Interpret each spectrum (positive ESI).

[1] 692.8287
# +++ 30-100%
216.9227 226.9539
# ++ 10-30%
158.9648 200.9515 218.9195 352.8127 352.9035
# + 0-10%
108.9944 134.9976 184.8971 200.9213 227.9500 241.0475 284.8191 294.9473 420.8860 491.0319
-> Likely inorganic or metal-containing ion. Elutes at 558 s.

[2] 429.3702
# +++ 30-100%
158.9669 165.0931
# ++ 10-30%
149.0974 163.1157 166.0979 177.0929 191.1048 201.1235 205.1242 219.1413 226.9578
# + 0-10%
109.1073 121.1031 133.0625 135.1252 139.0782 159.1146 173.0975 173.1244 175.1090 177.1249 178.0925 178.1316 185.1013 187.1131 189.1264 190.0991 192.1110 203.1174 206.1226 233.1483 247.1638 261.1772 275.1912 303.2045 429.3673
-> Best ion formula, uncertain: C29H49O2+. Much of the strong signal is not assigned to this ion. Elutes at 529 s.

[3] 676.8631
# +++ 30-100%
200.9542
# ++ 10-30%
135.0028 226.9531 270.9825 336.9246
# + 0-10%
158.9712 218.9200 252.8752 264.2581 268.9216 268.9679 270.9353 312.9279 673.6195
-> Likely inorganic or metal-containing ion. Elutes at 576 s.

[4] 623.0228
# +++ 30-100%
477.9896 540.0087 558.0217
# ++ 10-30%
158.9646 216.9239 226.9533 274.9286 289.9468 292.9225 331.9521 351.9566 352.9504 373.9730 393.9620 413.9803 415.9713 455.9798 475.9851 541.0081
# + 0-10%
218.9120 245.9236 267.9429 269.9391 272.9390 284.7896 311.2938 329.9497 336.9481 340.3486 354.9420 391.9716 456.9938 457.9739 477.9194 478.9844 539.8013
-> Likely inorganic or metal-containing ion. A better scan would help confirm this. Elutes at 539 s.

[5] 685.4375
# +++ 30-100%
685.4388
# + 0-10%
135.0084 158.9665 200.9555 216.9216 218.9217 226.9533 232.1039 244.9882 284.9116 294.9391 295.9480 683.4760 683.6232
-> Composition C42H63NaO4P+; not identified further. Another ion of the same compound would help confirm this. Elutes at 587 s.

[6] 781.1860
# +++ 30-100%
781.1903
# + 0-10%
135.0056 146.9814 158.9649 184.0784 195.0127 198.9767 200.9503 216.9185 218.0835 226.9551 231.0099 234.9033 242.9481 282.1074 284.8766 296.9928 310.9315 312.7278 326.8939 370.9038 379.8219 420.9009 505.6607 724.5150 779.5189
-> Likely siloxane background ion. A better scan would help confirm this. Elutes at 536 s.

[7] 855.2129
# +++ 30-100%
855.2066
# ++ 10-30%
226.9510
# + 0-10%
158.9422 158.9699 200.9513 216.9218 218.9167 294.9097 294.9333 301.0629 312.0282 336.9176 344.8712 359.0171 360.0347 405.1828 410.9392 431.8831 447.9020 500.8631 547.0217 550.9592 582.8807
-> Best ion formula, uncertain: C42H40NaO18+. A better scan would help confirm this. Elutes at 557 s.

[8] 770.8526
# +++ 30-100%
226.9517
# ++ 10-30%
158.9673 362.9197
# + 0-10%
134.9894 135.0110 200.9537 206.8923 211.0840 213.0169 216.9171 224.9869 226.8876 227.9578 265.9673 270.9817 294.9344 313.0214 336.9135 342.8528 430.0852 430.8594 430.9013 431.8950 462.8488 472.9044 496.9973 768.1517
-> Reads as salt cluster ion (C11H7O18F6Na10+). Elutes at 577 s.

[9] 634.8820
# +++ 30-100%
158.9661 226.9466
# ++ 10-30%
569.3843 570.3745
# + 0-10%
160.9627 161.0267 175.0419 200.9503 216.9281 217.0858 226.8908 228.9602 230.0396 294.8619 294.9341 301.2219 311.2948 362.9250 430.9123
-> Likely inorganic or metal-containing ion. Elutes at 563 s.

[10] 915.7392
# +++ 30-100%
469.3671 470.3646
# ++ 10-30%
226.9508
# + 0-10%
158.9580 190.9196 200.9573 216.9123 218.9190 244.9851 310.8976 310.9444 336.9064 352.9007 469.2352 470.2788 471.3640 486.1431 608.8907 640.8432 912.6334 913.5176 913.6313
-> Best ion formula, uncertain: C58H100NaO6+. A better scan would help confirm this. Elutes at 530 s.

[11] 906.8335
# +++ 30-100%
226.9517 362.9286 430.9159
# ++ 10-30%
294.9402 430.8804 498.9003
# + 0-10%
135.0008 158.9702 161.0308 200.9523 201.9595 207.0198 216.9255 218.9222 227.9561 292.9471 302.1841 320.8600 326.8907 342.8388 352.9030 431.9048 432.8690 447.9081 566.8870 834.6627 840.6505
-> Reads as salt cluster ion (C13H13O26Na14+). A better scan would help confirm this. Elutes at 584 s.

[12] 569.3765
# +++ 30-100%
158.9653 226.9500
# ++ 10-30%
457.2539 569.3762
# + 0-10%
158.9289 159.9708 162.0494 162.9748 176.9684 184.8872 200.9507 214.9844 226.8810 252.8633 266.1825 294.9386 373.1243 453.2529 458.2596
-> Best ion formula, uncertain: C33H54NaO6+. Another ion of the same compound would help confirm this. Much of the strong signal is not assigned to this ion. Elutes at 562 s.

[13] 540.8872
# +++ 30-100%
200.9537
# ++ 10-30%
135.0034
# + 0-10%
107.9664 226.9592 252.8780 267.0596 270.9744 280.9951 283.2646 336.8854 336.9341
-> Likely inorganic or metal-containing ion. Elutes at 559 s.

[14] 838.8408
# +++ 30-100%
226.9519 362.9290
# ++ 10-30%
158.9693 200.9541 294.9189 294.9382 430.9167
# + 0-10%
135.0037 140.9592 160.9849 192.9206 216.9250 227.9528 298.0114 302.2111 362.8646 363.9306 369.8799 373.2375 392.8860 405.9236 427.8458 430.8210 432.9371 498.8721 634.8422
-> Reads as salt cluster ion (C12H8O20F6Na11+). Elutes at 576 s.

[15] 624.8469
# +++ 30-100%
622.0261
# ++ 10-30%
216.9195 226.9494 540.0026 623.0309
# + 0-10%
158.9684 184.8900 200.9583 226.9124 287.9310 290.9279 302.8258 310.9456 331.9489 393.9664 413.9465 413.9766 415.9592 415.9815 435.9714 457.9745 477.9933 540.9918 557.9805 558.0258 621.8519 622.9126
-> Likely inorganic or metal-containing ion. A better scan would help confirm this. Elutes at 558 s.

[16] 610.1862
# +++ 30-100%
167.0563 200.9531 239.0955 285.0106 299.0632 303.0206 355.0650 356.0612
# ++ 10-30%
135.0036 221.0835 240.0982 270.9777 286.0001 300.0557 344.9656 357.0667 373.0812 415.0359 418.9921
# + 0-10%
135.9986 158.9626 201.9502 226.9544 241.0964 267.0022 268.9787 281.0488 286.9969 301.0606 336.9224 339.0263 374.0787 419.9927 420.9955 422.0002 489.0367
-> Likely siloxane background ion. Elutes at 583 s.

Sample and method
Source given for the study: animalia
Instrument: maXis
Preparation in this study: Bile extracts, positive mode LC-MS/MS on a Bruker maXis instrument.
Method: positive mode LC-MS/MS, maXis
Material: bile
Title: Bile Extracts from over 1600 animals Positive mode
Accession: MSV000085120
